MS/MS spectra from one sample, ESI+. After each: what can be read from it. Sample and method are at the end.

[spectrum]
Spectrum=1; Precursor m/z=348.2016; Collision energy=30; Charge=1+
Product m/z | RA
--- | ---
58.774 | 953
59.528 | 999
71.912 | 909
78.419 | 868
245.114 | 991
Ion formula probably C16H30NO7+. Another ion of the same compound would help confirm this. Some main peaks are unassigned, so the spectrum may be mixed. The spectrum may be mixed. RT 16.8 min.

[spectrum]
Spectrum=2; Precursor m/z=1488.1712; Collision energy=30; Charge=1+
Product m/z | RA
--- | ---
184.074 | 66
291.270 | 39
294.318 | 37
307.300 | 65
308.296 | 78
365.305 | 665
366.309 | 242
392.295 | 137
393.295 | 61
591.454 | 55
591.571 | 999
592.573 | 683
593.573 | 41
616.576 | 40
Ion formula probably C84H165N2O14P2+. Another ion of the same compound would help confirm this. Some main peaks are unassigned, so the spectrum may be mixed. RT 16.8 min.

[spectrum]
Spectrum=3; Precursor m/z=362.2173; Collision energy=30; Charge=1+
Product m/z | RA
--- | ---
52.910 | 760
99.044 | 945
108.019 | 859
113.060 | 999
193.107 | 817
Ion formula probably C17H32NO7+. This scan alone may not settle the call. (p = 0.75). RT 16.8 min.
Peaks:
99.044 = C5H7O2+
108.019 = C6H4O2+•
113.060 = C6H9O2+
193.107 = C8H17O5+
Structure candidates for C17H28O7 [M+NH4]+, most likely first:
0.25 [6-oxo-6-(2-prop-2-enoyloxyethoxy)hexyl] 6-hydroxyhexanoate, C=CC(=O)OCCOC(=O)CCCCCOC(=O)CCCCCO
0.75 not listed

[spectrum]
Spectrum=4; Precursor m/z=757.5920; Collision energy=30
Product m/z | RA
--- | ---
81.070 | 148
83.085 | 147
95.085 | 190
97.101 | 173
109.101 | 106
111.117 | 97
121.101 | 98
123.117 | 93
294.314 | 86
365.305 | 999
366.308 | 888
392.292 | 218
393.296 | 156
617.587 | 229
Likely the lipid PE O-38:3 (C43H82NO7P, [M+H]+). What was isolated is the M+1 isotope of that ion. (p = 0.79). RT 16.8 min.

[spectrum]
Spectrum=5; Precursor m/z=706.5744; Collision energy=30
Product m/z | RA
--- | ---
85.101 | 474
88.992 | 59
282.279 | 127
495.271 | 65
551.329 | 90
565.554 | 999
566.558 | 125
A weak lead: LPE 34:0, C39H80NO7P, [M+H]+. (p = 0.57). RT 16.8 min.
Peaks:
85.101 = C6H13+
282.279 = C18H36NO+
565.554 = C37H73O3+

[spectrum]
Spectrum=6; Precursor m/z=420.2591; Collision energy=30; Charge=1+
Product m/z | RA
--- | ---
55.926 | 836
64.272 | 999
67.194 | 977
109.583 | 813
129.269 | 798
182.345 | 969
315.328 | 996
Ion formula probably C20H38NO8+. This scan alone may not settle the call. Some main peaks are unassigned, so the spectrum may be mixed. RT 16.8 min.

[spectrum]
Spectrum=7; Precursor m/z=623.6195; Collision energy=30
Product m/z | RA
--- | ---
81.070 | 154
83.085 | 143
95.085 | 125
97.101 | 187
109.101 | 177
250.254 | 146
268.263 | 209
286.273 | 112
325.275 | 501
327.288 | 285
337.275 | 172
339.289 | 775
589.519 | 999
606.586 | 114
Low-mass fragments fit 109.101 C8H13+, 97.101 C7H13+, 95.085 C7H11+, 83.085 C6H11+, 81.070 C6H9+. RT 16.7 min.

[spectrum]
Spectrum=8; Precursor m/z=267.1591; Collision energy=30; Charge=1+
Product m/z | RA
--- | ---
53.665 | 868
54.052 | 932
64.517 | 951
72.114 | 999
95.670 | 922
Composition C15H23O4+; not identified further. This scan alone may not settle the call. Some main peaks are unassigned, so the spectrum may be mixed. RT 16.7 min.

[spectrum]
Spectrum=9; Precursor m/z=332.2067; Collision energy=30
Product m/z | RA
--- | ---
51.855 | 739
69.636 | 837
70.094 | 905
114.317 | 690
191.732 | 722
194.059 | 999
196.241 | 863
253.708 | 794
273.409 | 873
Ion formula probably C16H30NO6+. This scan alone may not settle the call. Some main peaks are unassigned, so the spectrum may be mixed. The spectrum may be mixed. RT 16.8 min.

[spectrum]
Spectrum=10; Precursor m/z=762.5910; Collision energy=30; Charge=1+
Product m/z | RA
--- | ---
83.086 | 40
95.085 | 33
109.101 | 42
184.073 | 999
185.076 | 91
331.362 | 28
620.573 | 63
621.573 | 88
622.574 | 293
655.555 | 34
Ion formula probably C42H83NO8P+. What was isolated is the M+2 isotope of that ion. (p = 0.62). RT 16.8 min.

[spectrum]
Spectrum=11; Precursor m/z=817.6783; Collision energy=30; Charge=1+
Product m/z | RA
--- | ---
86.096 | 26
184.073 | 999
Ion formula probably C46H94N2O7P+. (p = 0.70). RT 16.8 min.
Peaks:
184.073 = C5H15NO4P+

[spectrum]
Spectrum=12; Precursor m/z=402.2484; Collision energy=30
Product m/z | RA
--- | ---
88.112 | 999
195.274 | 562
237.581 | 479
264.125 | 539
Ion formula probably C20H36NO7+. Another ion of the same compound would help confirm this. Some main peaks are unassigned, so the spectrum may be mixed. RT 16.8 min.

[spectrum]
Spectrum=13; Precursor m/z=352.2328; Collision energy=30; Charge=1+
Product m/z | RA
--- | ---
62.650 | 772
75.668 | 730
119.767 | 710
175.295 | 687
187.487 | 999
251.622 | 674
Composition C16H34NO7+; not identified further. Another ion of the same compound would help confirm this. Some main peaks are unassigned, so the spectrum may be mixed. RT 16.8 min.

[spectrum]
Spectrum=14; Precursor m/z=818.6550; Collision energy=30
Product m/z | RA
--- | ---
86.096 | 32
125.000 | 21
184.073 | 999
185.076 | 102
Likely the lipid PC 38:1 (C46H90NO8P, [M+H]+). What was isolated is the M+2 isotope of that ion. (p = 0.78) The spectrum may be mixed. RT 16.8 min.

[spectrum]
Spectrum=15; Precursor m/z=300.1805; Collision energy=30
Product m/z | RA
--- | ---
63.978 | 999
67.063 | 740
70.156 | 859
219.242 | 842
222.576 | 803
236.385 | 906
Ion formula probably C15H26NO5+. Another ion of the same compound would help confirm this. Some main peaks are unassigned, so the spectrum may be mixed. RT 16.8 min.

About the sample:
Organism: Caenorhabditis elegans
Mass spectrometer: Thermo Orbitrap ID-X Tribrid
Time: day 1 adult
Material: whole worms (day 1 adults)
Medium: NGM plates with OP50, 51 mM NaCl
Genotype: wild type
Method: positive mode lipidomics, C18
Run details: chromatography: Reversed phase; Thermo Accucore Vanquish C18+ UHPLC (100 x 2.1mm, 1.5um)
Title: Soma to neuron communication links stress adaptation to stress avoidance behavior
